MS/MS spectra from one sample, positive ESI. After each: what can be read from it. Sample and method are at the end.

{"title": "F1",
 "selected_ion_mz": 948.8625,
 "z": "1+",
 "peak_list": [[81.069,29,"C6H9+"],[95.085,39,"C7H11+"],[97.101,23,"C7H13+"],[109.100,30,"C8H13+"],[261.219,19,"C18H29O+"],[263.235,19,"C18H31O+"],[279.230,24,"C18H31O2+"],[577.513,16,"C37H69O4+"],[591.495,45,"C37H67O5+"],[601.517,34],[619.525,58,"C39H71O5+"],[631.564,29,"C41H75O4+"],[633.578,95,"C41H77O4+"],[635.593,81,"C41H79O4+"],[647.558,19,"C41H75O5+"],[649.572,34,"C41H77O5+"],[675.588,39,"C43H79O5+"],[880.738,100]]}
Result: The ion is C59H114NO7+. Class: Glycerolipids. (p = 0.92). Retention time: 14.9 min. Collision energy 27.

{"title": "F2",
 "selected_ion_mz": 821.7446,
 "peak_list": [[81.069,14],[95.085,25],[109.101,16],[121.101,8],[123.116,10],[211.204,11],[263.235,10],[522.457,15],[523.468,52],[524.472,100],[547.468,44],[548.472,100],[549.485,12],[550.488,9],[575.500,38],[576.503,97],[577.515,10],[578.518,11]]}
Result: Best ion formula, uncertain: C51H98NO6+. Retention time: 14.9 min. Collision energy 27.

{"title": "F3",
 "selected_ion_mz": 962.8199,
 "peak_list": [[80.049,100],[123.908,1],[144.931,2],[201.876,2],[495.660,2],[558.911,2],[577.517,5,"C37H69O4+"],[635.190,2],[647.597,2],[689.603,2],[777.799,1]]}
Result: Best ion formula, uncertain: C62H108NO6+. (p = 0.59). Retention time: 14.9 min. Collision energy 27.

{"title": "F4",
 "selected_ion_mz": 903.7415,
 "peak_list": [[81.069,12,"C6H9+"],[83.085,6,"C6H11+"],[95.085,16,"C7H11+"],[96.088,6],[97.101,7,"C7H13+"],[109.101,10,"C8H13+"],[121.100,8,"C9H13+"],[123.116,6,"C9H15+"],[135.116,8,"C10H15+"],[264.238,6],[265.253,7,"C18H33O+"],[266.254,10],[601.511,19],[602.518,53],[603.522,100,"C37H72NaO4+"],[604.528,99],[605.537,70],[606.540,56]]}
Result: Best ion formula, uncertain: C57H100NaO6+. The spectrum may be mixed. Retention time: 14.9 min. Collision energy 27.

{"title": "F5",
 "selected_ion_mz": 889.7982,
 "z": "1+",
 "peak_list": [[81.070,16,"C6H9+"],[83.085,8,"C6H11+"],[95.085,21,"C7H11+"],[97.101,12,"C7H13+"],[109.101,15,"C8H13+"],[121.101,10,"C9H13+"],[123.116,9,"C9H15+"],[135.116,10,"C10H15+"],[149.132,6,"C11H17+"],[263.235,7,"C18H31O+"],[265.251,11,"C18H33O+"],[589.515,48],[590.519,100],[591.530,50],[592.534,97],[601.515,40],[602.519,83],[604.534,14]]}
Result: Best ion formula, uncertain: C55H105N2O6+. This ion alone may not settle the call. (p = 0.56). Retention time: 14.9 min. Collision energy 27.

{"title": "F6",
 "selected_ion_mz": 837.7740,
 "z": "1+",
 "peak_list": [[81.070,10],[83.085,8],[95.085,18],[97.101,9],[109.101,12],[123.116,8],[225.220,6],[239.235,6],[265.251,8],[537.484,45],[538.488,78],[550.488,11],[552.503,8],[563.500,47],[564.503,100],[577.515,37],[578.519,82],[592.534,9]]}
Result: Best ion formula, uncertain: C52H102NO6+. Retention time: 14.9 min. Collision energy 27.

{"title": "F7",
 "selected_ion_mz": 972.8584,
 "peak_list": [[95.085,33,"C7H11+"],[109.101,36,"C8H13+"],[116.070,91],[116.081,39],[148.837,41],[148.848,46],[279.230,29,"C18H31O2+"],[337.273,34,"C21H37O3+"],[489.356,28,"C30H49O5+"],[599.498,47,"C39H67O4+"],[601.515,76,"C39H69O4+"],[603.532,52,"C39H71O4+"],[615.497,53,"C39H67O5+"],[637.980,29],[659.594,100,"C43H79O4+"],[673.580,29],[675.587,53,"C43H79O5+"],[904.740,59]]}
Result: Best ion formula, uncertain: C61H114NO7+. Class: Glycerolipids. This scan alone may not settle the call. (p = 0.90). Retention time: 14.9 min. Collision energy 27.

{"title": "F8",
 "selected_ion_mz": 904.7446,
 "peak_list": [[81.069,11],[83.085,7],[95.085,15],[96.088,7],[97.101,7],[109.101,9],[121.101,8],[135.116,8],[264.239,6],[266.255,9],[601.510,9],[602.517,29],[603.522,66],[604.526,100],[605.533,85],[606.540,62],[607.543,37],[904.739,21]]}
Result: Best ion formula, uncertain: C57H100NaO6+. What was isolated is the M+1 isotope of that ion. (p = 0.84) The spectrum may be mixed. Retention time: 14.9 min. Collision energy 27.

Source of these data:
Organism: Helicoverpa armigera
MS platform: Thermo Fusion Tribrid Orbitrap
Study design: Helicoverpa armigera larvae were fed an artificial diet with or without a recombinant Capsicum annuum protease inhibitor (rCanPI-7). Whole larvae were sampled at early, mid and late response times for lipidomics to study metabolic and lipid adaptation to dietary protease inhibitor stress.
Time: mid response (12-24 h)
Method: positive mode
Treatment: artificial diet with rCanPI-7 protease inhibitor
Material: whole larvae
Medium: artificial diet
Dataset: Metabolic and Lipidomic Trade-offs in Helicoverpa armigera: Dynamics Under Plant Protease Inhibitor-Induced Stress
